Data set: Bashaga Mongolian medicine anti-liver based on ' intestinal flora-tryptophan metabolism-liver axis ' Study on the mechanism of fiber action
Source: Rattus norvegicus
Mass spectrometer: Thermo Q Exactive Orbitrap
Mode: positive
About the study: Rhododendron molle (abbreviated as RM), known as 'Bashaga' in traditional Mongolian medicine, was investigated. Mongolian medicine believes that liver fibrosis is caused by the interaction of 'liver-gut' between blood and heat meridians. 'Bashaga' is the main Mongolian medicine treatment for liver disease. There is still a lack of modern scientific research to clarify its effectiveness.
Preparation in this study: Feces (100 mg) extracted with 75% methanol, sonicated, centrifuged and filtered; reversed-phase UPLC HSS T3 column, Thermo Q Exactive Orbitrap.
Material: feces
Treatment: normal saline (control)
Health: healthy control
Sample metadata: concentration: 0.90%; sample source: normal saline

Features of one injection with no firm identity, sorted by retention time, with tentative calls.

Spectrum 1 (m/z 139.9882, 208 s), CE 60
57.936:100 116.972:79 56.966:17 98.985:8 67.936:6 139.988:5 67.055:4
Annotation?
Likely inorganic or metal-containing ion.

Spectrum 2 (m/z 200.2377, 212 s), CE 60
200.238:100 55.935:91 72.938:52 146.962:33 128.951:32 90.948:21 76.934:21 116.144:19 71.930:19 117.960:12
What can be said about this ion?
Ion formula probably C13H30N+. Some main peaks are unassigned, so the spectrum may be mixed.

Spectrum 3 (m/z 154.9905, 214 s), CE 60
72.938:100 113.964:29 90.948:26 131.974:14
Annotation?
Likely inorganic or metal-containing ion.

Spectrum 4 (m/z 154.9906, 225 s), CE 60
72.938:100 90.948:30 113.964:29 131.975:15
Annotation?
Likely inorganic or metal-containing ion.

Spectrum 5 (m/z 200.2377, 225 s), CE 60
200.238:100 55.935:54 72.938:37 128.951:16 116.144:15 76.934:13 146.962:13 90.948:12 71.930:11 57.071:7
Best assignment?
Ion formula probably C13H30N+. Some main peaks are unassigned, so the spectrum may be mixed.

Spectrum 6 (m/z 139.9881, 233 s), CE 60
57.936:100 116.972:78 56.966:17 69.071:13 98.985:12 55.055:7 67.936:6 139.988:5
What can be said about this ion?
Likely inorganic or metal-containing ion.

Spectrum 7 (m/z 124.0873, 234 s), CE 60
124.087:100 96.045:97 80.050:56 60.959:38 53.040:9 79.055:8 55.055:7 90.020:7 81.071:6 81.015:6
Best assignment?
Composition C6H10N3+; not identified further. This scan alone may not settle the call.

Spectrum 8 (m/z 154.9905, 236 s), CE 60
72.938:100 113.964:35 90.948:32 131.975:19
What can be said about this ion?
Likely inorganic or metal-containing ion.

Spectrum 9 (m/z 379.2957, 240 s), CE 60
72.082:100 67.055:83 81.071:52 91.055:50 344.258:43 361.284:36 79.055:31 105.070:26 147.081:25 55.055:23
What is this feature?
Ion formula probably C22H39N2O3+. This scan alone may not settle the call.
Peak assignments: 147.081 = C10H11O+ | 105.070 = C8H9+ | 91.055 = C7H7+ | 81.071 = C6H9+ | 79.055 = C6H7+ | 72.082 = C4H10N+ | 67.055 = C5H7+ | 55.055 = C4H7+

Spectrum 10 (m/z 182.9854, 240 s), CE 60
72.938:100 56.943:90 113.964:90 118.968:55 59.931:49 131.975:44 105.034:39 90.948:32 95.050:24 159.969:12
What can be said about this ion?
Likely inorganic or metal-containing ion.

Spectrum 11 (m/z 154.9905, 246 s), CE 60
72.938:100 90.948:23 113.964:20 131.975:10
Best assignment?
Likely inorganic or metal-containing ion.

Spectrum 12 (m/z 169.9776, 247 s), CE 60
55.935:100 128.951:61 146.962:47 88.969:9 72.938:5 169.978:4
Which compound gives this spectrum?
Likely inorganic or metal-containing ion.

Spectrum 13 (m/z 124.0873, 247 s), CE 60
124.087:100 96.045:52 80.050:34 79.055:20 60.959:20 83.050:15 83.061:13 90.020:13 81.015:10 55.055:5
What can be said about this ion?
Composition C6H10N3+; not identified further. This scan alone may not settle the call.

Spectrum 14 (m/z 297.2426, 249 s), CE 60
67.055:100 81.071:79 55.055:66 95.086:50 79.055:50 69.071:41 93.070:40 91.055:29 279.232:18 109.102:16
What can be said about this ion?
Tentatively the lipid FA 18:2;O (C18H32O3, [M+H]+).
Peak assignments: 109.102 = C8H13+ | 95.086 = C7H11+ | 93.070 = C7H9+ | 91.055 = C7H7+ | 81.071 = C6H9+ | 79.055 = C6H7+ | 69.071 = C5H9+ | 67.055 = C5H7+ | 55.055 = C4H7+

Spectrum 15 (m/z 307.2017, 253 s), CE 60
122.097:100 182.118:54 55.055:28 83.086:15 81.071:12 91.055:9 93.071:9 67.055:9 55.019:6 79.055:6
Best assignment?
Ion formula probably C17H27N2O3+.
Peak assignments: 182.118 = C10H16NO2+ | 122.097 = C8H12N+ | 93.071 = C7H9+ | 91.055 = C7H7+ | 83.086 = C6H11+ | 81.071 = C6H9+ | 79.055 = C6H7+ | 67.055 = C5H7+ | 55.055 = C4H7+ | 55.019 = C3H3O+

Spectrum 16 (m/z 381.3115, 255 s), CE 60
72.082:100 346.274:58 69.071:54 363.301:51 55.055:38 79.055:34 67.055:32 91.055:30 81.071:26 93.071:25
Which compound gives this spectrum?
Ion formula probably C22H41N2O3+.
Peak assignments: 363.301 = C22H39N2O2+ (loss of H2O) | 93.071 = C7H9+ | 91.055 = C7H7+ | 81.071 = C6H9+ | 79.055 = C6H7+ | 72.082 = C4H10N+ | 69.071 = C5H9+ | 67.055 = C5H7+ | 55.055 = C4H7+

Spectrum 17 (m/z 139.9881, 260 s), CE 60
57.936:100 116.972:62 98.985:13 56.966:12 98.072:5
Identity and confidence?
Likely inorganic or metal-containing ion.

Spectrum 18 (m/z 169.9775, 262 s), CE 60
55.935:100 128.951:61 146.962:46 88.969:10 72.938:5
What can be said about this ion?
Likely inorganic or metal-containing ion.

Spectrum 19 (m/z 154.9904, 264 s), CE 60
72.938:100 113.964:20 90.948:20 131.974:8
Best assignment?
Likely inorganic or metal-containing ion.

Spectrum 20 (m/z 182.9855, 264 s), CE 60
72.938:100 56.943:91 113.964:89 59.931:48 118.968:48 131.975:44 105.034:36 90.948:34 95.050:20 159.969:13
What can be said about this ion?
Likely inorganic or metal-containing ion.

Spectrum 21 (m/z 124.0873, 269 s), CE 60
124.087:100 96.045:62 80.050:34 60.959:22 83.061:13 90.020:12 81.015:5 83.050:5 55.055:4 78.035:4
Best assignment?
Ion formula probably C6H10N3+. This spectrum alone may not be enough to confirm it. The spectrum may be mixed.

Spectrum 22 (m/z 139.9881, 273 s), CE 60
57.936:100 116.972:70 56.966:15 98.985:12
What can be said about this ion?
Likely inorganic or metal-containing ion.

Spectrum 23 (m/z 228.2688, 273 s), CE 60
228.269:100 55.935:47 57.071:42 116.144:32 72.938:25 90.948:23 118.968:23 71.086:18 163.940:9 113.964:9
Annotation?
Ion formula probably C15H34N+.

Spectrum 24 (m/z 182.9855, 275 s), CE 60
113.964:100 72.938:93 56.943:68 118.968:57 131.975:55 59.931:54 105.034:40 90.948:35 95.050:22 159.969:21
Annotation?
Likely inorganic or metal-containing ion.

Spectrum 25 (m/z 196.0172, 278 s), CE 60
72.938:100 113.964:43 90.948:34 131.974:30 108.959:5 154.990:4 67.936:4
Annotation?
Likely inorganic or metal-containing ion.

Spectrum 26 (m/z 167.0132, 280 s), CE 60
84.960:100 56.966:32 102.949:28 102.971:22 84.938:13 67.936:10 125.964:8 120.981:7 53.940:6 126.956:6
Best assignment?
Likely inorganic or metal-containing ion.

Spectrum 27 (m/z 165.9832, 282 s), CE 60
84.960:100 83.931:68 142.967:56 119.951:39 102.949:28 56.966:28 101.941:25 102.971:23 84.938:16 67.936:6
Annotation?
Likely inorganic or metal-containing ion.

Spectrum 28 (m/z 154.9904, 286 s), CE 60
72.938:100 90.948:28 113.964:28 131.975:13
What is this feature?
Likely inorganic or metal-containing ion.

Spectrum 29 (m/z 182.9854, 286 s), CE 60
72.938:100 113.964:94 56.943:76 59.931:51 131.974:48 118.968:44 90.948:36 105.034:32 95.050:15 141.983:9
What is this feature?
Likely inorganic or metal-containing ion.

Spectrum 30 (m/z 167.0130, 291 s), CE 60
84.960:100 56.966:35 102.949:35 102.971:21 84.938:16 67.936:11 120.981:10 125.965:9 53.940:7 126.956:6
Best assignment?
Likely inorganic or metal-containing ion.

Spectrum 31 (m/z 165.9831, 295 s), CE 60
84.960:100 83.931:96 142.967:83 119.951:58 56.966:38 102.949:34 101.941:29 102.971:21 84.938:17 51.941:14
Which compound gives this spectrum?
Likely inorganic or metal-containing ion.

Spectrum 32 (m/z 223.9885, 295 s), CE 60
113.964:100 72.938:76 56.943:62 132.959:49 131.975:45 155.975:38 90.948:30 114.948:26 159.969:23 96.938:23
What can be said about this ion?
Likely inorganic or metal-containing ion.

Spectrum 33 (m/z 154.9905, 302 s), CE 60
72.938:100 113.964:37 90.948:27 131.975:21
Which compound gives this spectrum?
Likely inorganic or metal-containing ion.

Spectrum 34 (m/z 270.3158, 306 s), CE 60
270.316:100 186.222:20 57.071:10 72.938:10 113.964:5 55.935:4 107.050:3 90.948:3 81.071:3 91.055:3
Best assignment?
Composition C18H40N+; not identified further.
